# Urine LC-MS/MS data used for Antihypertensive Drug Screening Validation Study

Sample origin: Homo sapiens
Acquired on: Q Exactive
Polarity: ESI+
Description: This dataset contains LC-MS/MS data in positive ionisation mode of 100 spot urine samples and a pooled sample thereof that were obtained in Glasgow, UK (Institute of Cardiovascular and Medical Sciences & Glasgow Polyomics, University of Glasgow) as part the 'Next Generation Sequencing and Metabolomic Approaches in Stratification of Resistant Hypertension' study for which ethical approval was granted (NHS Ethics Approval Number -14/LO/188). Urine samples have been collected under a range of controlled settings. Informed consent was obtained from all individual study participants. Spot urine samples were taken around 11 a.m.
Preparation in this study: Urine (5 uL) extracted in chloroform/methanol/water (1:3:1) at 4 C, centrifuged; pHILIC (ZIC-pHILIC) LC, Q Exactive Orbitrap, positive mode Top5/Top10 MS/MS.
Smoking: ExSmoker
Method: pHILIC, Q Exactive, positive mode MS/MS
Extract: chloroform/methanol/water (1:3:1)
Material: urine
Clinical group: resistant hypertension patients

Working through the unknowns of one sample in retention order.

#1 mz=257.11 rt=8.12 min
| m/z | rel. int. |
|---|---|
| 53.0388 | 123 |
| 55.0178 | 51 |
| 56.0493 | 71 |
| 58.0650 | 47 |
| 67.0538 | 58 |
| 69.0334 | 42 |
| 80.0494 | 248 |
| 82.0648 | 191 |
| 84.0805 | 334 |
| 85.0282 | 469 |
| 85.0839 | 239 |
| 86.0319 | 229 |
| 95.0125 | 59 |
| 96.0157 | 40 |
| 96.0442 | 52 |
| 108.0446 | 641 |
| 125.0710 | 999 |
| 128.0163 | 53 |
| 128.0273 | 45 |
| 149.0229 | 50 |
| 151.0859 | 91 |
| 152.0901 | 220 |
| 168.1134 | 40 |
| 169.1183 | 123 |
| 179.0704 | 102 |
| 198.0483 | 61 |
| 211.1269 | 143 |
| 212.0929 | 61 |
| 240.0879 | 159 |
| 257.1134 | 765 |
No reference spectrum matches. Formula: undetermined. Low-mass fragments fit 85.0282 C4H5O2+, 84.0805 C5H10N+, 82.0648 C5H8N+, 80.0494 C5H6N+, 67.0538 C5H7+, 56.0493 C3H6N+, 55.0178 C3H3O+, 53.0388 C4H5+. Often a marker: 84.0805 (lysine or pipecolate immonium); isomers are possible.

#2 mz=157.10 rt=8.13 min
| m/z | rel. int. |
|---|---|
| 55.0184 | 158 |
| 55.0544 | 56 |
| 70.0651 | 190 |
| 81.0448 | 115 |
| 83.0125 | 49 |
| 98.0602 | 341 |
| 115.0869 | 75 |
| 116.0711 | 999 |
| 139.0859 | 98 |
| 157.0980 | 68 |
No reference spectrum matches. Formula: undetermined. Low-mass fragments fit 55.0544 C4H7+.

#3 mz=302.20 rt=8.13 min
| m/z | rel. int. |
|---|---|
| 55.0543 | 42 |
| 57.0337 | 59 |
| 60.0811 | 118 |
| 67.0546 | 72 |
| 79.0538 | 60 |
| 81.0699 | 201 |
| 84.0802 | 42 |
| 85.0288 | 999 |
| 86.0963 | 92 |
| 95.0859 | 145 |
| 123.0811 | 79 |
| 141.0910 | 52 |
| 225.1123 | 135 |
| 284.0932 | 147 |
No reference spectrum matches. Formula: undetermined. Low-mass fragments fit 95.0859 C7H11+, 86.0963 C5H12N+, 85.0288 C4H5O2+, 81.0699 C6H9+, 79.0538 C6H7+, 67.0546 C5H7+, 60.0811 C3H10N+, 57.0337 C3H5O+. Often a marker: 85.0288 (the acylcarnitine marker); isomers are possible.

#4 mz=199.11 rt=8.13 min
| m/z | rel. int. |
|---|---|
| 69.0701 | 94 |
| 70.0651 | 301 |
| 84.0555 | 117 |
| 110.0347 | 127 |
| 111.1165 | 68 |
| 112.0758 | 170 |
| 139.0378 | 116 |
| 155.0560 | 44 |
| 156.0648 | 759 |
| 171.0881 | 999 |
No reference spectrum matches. Formula: undetermined. Low-mass fragments fit 111.1165 C8H15+, 69.0701 C5H9+.

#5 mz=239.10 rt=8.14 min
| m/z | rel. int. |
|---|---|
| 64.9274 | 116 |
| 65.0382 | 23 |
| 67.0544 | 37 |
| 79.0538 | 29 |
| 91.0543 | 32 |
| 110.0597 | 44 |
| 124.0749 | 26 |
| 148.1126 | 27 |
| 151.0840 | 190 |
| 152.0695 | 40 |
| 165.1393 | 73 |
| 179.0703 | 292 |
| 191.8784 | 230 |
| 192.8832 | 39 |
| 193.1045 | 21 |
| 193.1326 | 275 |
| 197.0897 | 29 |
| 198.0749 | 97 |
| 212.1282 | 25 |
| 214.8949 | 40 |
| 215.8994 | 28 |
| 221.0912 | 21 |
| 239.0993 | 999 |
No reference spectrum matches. Formula: undetermined. Low-mass fragments fit 110.0597 C6H8NO+, 79.0538 C6H7+, 67.0544 C5H7+, 65.0382 C5H5+.

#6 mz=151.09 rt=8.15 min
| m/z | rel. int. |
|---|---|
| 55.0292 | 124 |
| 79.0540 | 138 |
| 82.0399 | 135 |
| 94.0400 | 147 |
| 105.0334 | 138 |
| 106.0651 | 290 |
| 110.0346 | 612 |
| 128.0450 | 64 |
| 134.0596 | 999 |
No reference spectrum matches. Formula: undetermined.

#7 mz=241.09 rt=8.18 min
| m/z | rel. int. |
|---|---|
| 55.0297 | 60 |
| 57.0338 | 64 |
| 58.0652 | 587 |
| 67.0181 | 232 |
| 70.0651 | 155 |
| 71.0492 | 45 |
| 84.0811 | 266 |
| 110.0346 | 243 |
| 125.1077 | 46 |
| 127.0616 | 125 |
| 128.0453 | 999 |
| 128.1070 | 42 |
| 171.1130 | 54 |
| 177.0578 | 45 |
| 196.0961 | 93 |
Ion formula probably C11H14NO5+. What was isolated is the M+1 isotope of that ion.

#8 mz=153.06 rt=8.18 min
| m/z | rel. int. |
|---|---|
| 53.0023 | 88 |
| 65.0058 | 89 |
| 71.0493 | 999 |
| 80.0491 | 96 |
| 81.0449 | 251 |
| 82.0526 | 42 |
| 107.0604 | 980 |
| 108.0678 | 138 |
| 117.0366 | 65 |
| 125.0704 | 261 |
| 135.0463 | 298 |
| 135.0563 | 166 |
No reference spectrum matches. Formula: undetermined. Low-mass fragments fit 80.0491 C5H6N+.
